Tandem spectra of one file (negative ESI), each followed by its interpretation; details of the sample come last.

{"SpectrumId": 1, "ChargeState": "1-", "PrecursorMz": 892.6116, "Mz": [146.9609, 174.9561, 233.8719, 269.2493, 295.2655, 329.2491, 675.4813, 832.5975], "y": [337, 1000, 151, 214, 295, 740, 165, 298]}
The ion is C50H87NO10P-. Observed at 10.2 min. Energy setting: 25.

{"SpectrumId": 2, "ChargeState": "1-", "PrecursorMz": 716.5242, "Mz": [78.9581, 122.9848, 168.0428, 169.0465, 241.2183, 253.2180, 255.2337], "y": [366, 49, 1000, 109, 33, 97, 29], "ann": ["", "C2H4O4P-", "C4H11NO4P-", "", "", "C16H29O2-", ""]}
Probably PE 34:1, C39H76NO8P, as [M-H]-. (p = 0.70) The spectrum may be mixed. Observed at 10.4 min. Energy setting: 25.

{"SpectrumId": 3, "ChargeState": "1-", "PrecursorMz": 800.5493, "Mz": [78.9582, 146.9121, 152.9956, 253.2163, 279.2340, 291.2339, 295.2648, 301.9486, 305.2494, 466.3327, 546.6601, 561.6063, 713.5133, 740.5603], "y": [35, 25, 68, 41, 48, 1000, 41, 52, 114, 93, 35, 30, 78, 367], "ann": ["", "", "C3H6O5P-", "", "C18H31O2-", "C19H31O2-", "C19H35O2-", "", "C20H33O2-", "C23H49NO6P-", "", "", "C40H74O8P- loss of C3H5NO2", ""]}
Tentative composition C43H79NO10P-. This ion alone may not settle the call. (p = 0.51) The spectrum may be mixed. Observed at 10.5 min. Energy setting: 25.

{"SpectrumId": 4, "ChargeState": "1-", "PrecursorMz": 840.5800, "Mz": [259.2442, 303.2340, 307.2653, 476.3531, 494.3637, 780.5947], "y": [70, 1000, 143, 33, 127, 402], "ann": ["C19H31-", "C20H31O2-", "C20H35O2-", "", "C25H53NO6P-", ""]}
Tentative composition C46H83NO10P-. (p = 0.65) The spectrum may be mixed. Observed at 11.3 min. Energy setting: 25.

{"SpectrumId": 5, "ChargeState": "1-", "PrecursorMz": 1217.7932, "Mz": [450.6583, 472.3066, 499.4103, 1171.7855], "y": [371, 322, 365, 1000], "ann": ["", "C25H44O8-•", "", "C62H111N2O18- loss of CH2O2"]}
Tentative composition C63H113N2O20-. This ion alone may not settle the call. (p = 0.63). Observed at 11.4 min. Energy setting: 25.

{"SpectrumId": 6, "ChargeState": "1-", "PrecursorMz": 840.6149, "Mz": [281.2495, 282.2534, 301.9469, 305.2497, 474.3384, 492.3490, 772.5847, 780.5945], "y": [34, 37, 31, 1000, 30, 89, 29, 282], "ann": ["", "", "", "C20H33O2-", "", "", "", "C45H83NO7P- loss of C2H4O2"]}
Likely formula C46H86NO7P ([M+HCOO]-, ion C47H87NO9P-). Likely class: Glycerophospholipids. (p = 0.72). Observed at 12.0 min. Energy setting: 25.

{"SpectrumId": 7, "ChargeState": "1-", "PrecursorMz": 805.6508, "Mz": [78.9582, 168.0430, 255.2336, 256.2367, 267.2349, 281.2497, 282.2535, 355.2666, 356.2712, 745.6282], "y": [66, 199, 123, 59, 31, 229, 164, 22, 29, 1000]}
The ion is C44H90N2O8P-. Observed at 12.1 min. Energy setting: 25.

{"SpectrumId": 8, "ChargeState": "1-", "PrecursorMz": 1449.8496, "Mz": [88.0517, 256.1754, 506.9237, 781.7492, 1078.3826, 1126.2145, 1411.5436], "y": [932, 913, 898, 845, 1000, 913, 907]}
Tentative composition C70H126N2NaO27-. This ion alone may not settle the call. Some main peaks are unassigned, so the spectrum may be mixed. Observed at 12.1 min. Energy setting: 25.

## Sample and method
Sample origin: Homo sapiens
MS platform: ABI Sciex 6600 TripleTOF
Study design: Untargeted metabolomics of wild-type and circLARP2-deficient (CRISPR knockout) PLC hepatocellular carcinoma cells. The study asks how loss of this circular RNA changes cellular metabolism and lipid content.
Sample: genotype: circLARP2 knockout; material: Cultured cells; strain: PLC/PRF/5 (PLC) hepatocellular carcinoma cell line; chromatography: HILIC; ACQUITY UPLC BEH Amide (100 x 2.1mm,1.7um)
Project: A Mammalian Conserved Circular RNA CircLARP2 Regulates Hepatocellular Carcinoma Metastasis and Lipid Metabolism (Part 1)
